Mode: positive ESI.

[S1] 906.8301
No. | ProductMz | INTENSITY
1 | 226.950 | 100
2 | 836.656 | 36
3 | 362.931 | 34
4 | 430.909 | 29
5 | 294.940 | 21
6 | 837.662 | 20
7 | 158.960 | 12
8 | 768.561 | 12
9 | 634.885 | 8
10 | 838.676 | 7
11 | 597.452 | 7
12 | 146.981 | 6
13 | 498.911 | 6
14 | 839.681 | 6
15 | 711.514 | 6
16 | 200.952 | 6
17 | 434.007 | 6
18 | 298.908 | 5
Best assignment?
Probably not a sample metabolite as such: salt cluster ion, C13H13O26Na14+. A better scan would help confirm this. Observed at 10.6 min.

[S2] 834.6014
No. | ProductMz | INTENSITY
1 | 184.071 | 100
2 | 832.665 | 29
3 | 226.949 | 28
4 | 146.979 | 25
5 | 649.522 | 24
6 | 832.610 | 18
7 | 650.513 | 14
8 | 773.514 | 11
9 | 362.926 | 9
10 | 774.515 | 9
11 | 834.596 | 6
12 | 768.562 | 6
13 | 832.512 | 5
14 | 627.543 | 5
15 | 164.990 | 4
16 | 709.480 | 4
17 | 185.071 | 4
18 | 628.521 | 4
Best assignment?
Likely the lipid PC 40:6 (C48H84NO8P, [M+H]+). Observed at 10.3 min.
Annotated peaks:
  834.596 precursor
  768.562 C47H79NO5P+ loss of CH6O3
  709.480 C40H70O8P+

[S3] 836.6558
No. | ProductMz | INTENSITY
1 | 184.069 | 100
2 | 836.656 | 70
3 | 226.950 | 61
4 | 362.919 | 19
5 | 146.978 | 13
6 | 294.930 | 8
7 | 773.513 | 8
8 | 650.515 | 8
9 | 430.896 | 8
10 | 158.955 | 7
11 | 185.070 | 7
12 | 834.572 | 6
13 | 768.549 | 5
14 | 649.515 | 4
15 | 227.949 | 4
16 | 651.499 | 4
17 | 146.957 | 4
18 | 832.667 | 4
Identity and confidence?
Best ion formula, uncertain: C49H91NO7P+. A better scan would help confirm this. Observed at 10.4 min.

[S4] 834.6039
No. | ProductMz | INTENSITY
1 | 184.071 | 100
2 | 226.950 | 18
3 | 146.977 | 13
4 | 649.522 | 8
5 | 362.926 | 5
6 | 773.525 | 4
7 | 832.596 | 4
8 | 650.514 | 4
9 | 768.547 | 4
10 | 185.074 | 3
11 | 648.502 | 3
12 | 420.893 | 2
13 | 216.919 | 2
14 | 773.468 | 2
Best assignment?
Likely the lipid PC 40:6 (C48H84NO8P, [M+H]+). A better scan would help confirm this. Observed at 10.0 min.
Annotated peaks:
  649.522 C43H69O4+
  184.071 C5H15NO4P+

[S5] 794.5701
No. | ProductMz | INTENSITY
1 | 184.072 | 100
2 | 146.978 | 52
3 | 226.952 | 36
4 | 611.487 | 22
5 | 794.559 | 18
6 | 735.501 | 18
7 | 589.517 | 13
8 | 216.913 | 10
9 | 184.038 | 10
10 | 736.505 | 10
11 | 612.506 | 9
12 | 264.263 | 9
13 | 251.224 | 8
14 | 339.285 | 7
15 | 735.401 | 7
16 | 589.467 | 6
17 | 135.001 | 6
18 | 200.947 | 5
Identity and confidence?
C45H81NO8P+; most likely C45H80NO8P as [M+H]+. No structure assigned. Observed at 10.6 min.
Annotated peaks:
  794.559 precursor
  735.501 C42H72O8P+ loss of C3H9N
  612.506 C36H71NO4P+
  589.517 C38H69O4+
  184.072 C5H15NO4P+

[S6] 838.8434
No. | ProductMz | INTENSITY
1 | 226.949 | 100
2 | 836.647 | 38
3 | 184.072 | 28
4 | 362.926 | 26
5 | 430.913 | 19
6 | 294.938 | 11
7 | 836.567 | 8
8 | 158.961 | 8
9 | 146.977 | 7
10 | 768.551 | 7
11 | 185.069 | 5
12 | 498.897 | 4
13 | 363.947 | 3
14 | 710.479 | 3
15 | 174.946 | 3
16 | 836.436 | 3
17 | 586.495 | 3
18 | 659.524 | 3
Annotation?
Probably not a sample metabolite as such: salt cluster ion, C12H8O20F6Na11+. Observed at 10.6 min.

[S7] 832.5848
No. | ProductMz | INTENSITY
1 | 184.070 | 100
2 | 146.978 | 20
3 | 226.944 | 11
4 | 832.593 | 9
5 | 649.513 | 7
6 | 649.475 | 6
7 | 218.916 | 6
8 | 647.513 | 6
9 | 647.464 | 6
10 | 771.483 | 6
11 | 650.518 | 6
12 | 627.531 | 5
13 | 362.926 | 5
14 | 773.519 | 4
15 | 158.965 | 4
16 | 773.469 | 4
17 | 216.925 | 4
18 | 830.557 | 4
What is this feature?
Best ion formula, uncertain: C48H83NO8P+. Observed at 10.1 min.

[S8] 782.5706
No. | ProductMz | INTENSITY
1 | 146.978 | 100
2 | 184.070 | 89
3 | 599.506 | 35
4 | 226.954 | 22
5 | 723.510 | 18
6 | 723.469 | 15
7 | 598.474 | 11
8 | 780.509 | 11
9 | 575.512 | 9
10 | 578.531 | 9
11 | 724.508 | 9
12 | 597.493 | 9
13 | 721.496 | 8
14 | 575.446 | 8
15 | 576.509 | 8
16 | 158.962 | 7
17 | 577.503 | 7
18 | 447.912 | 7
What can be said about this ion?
The ion is C42H82NNaO8P+. Class: Glycerophospholipids. A better scan would help confirm this. Observed at 10.7 min.
Annotated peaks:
  599.506 C39H67O4+

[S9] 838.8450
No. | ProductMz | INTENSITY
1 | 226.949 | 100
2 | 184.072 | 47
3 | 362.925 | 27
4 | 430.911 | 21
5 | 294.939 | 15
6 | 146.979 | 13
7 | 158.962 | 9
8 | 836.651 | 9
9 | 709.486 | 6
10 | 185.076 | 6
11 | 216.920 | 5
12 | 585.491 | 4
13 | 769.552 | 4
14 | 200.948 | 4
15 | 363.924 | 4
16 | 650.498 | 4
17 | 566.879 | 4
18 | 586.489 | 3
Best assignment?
Probably not a sample metabolite as such: salt cluster ion, C12H8O20F6Na11+. A better scan would help confirm this. Observed at 10.3 min.

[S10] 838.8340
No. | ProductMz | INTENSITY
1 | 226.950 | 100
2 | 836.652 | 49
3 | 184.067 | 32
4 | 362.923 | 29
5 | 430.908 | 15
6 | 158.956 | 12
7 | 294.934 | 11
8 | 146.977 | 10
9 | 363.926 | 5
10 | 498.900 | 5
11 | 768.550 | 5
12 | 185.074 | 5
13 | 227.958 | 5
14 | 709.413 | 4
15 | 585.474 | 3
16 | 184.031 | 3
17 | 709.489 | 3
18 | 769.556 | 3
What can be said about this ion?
Probably not a sample metabolite as such: salt cluster ion, C9H8O17F12P2Na7+. A better scan would help confirm this. Observed at 10.6 min.

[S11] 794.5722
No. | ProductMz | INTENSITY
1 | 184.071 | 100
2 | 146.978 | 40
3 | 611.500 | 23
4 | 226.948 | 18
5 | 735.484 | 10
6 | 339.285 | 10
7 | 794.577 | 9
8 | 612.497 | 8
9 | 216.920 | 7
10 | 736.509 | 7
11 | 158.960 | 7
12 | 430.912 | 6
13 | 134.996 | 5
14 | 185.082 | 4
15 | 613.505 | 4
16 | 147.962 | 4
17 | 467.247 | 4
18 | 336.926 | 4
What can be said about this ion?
Best ion formula, uncertain: C45H81NO8P+. Observed at 10.1 min.
Annotated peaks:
  794.577 precursor
  184.071 C5H15NO4P+

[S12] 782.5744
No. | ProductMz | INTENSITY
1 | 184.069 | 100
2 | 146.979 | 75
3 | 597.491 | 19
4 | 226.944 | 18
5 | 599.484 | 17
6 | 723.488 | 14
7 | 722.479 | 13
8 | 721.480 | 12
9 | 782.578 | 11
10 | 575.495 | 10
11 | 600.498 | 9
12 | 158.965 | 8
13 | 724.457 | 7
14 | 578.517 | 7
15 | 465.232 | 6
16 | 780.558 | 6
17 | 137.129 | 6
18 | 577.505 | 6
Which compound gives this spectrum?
Best ion formula, uncertain: C44H81NO8P+. A better scan would help confirm this. Much of the strong signal is not assigned to this ion. Observed at 10.7 min.

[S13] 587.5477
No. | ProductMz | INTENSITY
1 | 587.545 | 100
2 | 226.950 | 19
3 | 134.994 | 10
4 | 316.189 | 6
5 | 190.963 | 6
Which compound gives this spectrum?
Likely inorganic or metal-containing ion. A better scan would help confirm this. Observed at 10.6 min.

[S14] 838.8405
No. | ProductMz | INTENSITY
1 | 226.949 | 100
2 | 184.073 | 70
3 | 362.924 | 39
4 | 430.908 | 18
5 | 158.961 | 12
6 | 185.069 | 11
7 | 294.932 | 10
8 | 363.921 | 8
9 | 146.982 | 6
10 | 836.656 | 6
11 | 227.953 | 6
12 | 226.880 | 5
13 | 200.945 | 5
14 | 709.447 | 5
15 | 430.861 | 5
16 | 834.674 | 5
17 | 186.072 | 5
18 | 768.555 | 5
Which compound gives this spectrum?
Probably not a sample metabolite as such: salt cluster ion, C12H8O20F6Na11+. A better scan would help confirm this. Observed at 10.3 min.

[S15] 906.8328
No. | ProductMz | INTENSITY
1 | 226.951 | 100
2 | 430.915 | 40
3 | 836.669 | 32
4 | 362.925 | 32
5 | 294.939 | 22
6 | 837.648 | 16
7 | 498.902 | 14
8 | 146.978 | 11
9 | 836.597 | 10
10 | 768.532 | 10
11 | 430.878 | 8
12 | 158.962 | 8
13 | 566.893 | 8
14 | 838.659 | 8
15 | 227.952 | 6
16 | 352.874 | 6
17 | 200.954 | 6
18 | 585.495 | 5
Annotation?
Probably not a sample metabolite as such: salt cluster ion, C13H13O26Na14+. A better scan would help confirm this. Observed at 10.6 min.

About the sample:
Source given for the study: animalia
Instrument: maXis
Preparation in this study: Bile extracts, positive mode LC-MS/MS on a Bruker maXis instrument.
Material: bile
Method: positive mode LC-MS/MS, maXis
Title: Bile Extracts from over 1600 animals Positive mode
Keywords: Bile Acids, Animals, Bile Salts
